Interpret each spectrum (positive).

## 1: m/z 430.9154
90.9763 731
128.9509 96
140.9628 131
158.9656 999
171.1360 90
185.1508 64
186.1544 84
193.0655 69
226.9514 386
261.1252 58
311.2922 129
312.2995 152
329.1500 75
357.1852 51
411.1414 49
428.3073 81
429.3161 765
Likely inorganic or metal-containing ion. Elutes at 389 s.

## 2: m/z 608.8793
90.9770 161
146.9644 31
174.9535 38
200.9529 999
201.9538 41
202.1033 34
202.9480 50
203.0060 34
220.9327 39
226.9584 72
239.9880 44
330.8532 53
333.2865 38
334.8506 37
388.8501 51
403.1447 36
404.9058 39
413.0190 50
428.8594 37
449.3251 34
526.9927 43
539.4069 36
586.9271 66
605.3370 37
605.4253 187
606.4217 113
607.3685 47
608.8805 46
Likely inorganic or metal-containing ion. A better scan would help confirm this. Elutes at 396 s.

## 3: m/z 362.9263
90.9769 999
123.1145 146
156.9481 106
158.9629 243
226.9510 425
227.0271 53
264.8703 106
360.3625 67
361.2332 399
Likely inorganic or metal-containing ion. Elutes at 388 s.

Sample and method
Mass spectrometer: maXis
Method: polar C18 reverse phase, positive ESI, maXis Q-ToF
Run type: blank
Data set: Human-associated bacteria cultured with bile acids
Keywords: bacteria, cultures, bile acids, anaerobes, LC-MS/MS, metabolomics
